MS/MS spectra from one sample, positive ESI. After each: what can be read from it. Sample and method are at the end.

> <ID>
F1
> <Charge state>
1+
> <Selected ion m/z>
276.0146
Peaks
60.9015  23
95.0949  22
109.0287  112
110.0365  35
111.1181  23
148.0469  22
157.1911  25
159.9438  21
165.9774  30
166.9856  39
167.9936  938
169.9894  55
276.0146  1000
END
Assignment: Ion formula probably C13H10NO2S2+. Class: Benzothiazoles. Retention time: 11.9 min.
Peaks:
109.0287 C6H5O2+ (loss of C7H5NS2)
167.9936 C7H6NS2+ (loss of C6H4O2)
276.0146 C13H10NO2S2+ precursor
Chance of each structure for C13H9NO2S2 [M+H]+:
2-(1,3-benzothiazol-2-ylsulfanyl)benzene-1,4-diol, Oc1ccc(O)c(Sc2nc3ccccc3s2)c1 (0.25)
none of these (0.75)

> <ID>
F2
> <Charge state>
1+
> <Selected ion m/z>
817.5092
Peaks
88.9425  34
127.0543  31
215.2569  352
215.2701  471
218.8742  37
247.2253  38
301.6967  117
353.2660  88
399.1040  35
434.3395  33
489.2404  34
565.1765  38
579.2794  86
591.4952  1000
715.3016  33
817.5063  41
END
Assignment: Tentatively the lipid SQDG 32:0 (C41H78O12S, [M+Na]+). This scan alone may not settle the call. Retention time: 12.0 min.
Peaks:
353.2660 C19H38NaO4+
817.5063 C41H78NaO12S+ precursor

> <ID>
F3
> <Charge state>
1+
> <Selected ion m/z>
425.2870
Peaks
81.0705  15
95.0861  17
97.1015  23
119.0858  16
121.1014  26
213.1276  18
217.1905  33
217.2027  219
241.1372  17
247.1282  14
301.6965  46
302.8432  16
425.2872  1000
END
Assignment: Ion formula probably C22H42NaO6+. This ion alone may not settle the call. Retention time: 12.0 min.

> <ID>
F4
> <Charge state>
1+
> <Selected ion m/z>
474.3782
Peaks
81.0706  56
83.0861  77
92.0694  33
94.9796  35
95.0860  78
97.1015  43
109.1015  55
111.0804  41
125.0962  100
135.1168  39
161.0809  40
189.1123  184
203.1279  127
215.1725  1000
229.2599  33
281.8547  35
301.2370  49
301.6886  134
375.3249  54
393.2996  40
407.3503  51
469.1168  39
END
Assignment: Ion formula C26H52NO6+; adduct and structure open. This scan alone may not settle the call. Much of the strong signal is not assigned to this ion. Retention time: 11.9 min.

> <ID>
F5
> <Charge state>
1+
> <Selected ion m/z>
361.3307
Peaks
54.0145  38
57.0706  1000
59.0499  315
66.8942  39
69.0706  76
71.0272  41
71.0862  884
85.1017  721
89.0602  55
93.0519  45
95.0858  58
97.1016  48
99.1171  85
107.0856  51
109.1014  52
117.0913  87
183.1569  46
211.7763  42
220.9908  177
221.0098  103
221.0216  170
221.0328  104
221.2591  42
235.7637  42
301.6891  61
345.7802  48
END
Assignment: [M+H]+ of C21H44O4; a weak lead is 1-[1-(1-dodecoxypropan-2-yloxy)propan-2-yloxy]propan-2-ol, CCCCCCCCCCCCOCC(C)OCC(C)OCC(C)O or something close to it. Class: Organooxygen compounds. Retention time: 11.9 min.
Peaks:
57.0706 C4H9+
59.0499 C3H7O+
69.0706 C5H9+
71.0862 C5H11+
85.1017 C6H13+
95.0858 C7H11+
97.1016 C7H13+
99.1171 C7H15+
107.0856 C8H11+
109.1014 C8H13+
117.0913 C6H13O2+
Chance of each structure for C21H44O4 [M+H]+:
1-[1-(1-dodecoxypropan-2-yloxy)propan-2-yloxy]propan-2-ol, CCCCCCCCCCCCOCC(C)OCC(C)OCC(C)O (0.50)
2-[2-(2-dodecoxypropoxy)propoxy]propan-1-ol, CCCCCCCCCCCCOC(C)COC(C)COC(C)CO (0.08)
none of these (0.42)

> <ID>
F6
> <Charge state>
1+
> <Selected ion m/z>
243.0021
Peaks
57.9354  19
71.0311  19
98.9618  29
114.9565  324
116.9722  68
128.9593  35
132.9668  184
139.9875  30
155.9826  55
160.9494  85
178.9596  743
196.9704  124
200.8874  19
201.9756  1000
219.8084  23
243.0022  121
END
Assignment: Reads as inorganic or metal-containing ion. Retention time: 11.9 min.

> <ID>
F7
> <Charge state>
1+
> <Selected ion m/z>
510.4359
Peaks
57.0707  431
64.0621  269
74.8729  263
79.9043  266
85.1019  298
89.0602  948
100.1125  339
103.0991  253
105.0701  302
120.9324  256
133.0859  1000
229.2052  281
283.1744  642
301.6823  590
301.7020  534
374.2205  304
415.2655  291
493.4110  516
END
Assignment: Ion formula probably C27H60NO7+. Retention time: 11.9 min.
Peaks:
57.0707 C4H9+
85.1019 C6H13+
105.0701 C8H9+
493.4110 C27H57O7+ (loss of NH3)

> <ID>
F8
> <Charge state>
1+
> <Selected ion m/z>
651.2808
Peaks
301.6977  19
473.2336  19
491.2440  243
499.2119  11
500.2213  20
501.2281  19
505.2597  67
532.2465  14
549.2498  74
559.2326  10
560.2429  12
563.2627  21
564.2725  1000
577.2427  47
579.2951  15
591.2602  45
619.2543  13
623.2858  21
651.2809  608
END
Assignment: Formula candidates: C36H43O11+ 0.18; C37H39N4O7+ 0.11. Retention time: 11.9 min.

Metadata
Source given for the study: Synechococcus and Environmental
Instrument: Q-Exactive HF
Study design: An interlaboratory comparison of dissolved organic matter (DOM) samples analysed by LC-MS/MS in one lab. Samples include environmental and Synechococcus-derived DOM extracts, with dilution or mixing series, plus blanks and a QC mix.
Preparation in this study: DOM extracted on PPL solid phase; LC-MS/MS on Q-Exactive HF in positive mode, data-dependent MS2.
Method: Q-Exactive HF, positive mode, MS2
Data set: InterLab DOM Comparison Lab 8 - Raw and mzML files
